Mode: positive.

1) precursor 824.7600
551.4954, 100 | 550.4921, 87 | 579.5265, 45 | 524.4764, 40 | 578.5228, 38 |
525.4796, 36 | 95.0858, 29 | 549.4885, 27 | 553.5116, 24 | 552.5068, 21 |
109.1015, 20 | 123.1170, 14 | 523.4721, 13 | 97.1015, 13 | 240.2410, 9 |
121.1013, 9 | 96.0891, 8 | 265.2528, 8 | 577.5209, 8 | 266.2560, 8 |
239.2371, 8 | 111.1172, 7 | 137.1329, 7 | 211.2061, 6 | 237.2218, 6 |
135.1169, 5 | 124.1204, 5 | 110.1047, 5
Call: Tentative composition C51H100NO6+. What was isolated is the M+2 isotope of that ion. RT 69.9 min.

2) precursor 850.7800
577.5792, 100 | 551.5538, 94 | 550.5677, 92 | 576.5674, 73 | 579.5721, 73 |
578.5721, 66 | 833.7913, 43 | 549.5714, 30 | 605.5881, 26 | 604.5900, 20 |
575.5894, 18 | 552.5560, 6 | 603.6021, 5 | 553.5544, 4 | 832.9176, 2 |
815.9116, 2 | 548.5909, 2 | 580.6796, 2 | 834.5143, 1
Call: Tentative composition C53H102NO6+. What was isolated is the M+2 isotope of that ion. RT 69.9 min.

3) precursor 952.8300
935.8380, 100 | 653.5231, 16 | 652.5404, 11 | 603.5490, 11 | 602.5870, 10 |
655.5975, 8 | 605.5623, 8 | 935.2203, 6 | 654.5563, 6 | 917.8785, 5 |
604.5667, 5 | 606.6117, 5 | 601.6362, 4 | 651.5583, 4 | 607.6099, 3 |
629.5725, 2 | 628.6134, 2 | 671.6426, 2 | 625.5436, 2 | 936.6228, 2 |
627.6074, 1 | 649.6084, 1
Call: Tentative composition C61H110NO6+. A better scan would help confirm this. RT 70.0 min.

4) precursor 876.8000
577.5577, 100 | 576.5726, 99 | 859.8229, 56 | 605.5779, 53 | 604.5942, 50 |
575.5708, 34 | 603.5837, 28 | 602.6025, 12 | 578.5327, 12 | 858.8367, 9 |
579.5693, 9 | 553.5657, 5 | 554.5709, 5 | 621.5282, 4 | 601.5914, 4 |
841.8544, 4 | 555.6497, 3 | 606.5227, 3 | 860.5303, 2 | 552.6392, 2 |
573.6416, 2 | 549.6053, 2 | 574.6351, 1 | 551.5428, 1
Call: Tentative composition C55H106NO6+. Likely class: Glycerolipids. A better scan would help confirm this. (p = 0.85). RT 70.0 min.
Peak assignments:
  601.5914: C41H77O2+
  577.5577: C38H73O3+
  576.5726: C38H74NO2+

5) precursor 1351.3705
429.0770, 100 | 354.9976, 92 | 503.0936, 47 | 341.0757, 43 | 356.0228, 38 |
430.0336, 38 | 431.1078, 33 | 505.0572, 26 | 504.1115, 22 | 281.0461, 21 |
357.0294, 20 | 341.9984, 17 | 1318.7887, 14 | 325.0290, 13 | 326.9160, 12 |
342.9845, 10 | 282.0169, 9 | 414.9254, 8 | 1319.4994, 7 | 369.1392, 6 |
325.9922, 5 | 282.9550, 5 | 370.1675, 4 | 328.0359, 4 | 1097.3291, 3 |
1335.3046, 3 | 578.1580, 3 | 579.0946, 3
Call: Likely siloxane background ion. A better scan would help confirm this. (p = 0.93). RT 70.1 min.

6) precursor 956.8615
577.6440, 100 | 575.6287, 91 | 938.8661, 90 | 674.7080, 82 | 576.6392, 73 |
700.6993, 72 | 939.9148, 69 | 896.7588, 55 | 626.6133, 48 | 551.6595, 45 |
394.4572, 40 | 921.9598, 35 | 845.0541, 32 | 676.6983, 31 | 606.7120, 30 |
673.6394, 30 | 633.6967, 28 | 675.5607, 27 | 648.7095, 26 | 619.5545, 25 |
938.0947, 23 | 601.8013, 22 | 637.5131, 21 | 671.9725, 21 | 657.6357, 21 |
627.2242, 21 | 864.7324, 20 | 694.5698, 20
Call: Tentative composition C61H114NO6+. RT 70.2 min.

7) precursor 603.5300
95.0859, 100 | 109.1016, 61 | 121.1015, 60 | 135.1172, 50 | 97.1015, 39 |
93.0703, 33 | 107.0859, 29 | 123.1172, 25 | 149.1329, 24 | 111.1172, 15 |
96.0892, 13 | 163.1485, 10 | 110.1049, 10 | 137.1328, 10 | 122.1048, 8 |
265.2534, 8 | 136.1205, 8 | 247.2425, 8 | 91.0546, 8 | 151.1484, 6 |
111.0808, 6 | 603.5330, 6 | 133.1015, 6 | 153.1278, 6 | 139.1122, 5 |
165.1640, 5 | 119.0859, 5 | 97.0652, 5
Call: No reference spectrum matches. Formula: undetermined. Small ions: 165.1640 C12H21+, 163.1485 C12H19+, 153.1278 C10H17O+, 151.1484 C11H19+, 149.1329 C11H17+, 139.1122 C9H15O+, 137.1328 C10H17+, 135.1172 C10H15+, 133.1015 C10H13+, 123.1172 C9H15+, 121.1015 C9H13+, 111.1172 C8H15+, 111.0808 C7H11O+, 109.1016 C8H13+, 107.0859 C8H11+, 97.1015 C7H13+, 95.0859 C7H11+, 93.0703 C7H9+, 91.0546 C7H7+. RT 70.3 min.

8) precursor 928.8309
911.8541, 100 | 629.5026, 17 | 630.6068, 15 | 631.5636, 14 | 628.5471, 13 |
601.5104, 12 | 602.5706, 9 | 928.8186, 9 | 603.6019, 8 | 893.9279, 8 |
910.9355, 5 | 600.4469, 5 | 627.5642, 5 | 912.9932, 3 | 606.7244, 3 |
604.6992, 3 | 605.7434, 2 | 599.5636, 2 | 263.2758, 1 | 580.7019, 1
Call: Composition C59H110NO6+; not identified further. Some main peaks are unassigned, so the spectrum may be mixed. RT 70.3 min.

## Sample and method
Organism or sample type: Mus musculus
Instrument: LTQ Orbitrap Velos
Study design: Mouse lungs were collected after infection with wild-type H7N9 influenza virus, mutant H7N9 viruses or mock inoculum. Lipidomics was measured at 1, 2, 4 and 7 days post infection to follow the host lipid response over time.
Sample: method: lipidomics LC-MS/MS positive mode, LTQ Orbitrap Velos; material: lung; time: 2 days
Data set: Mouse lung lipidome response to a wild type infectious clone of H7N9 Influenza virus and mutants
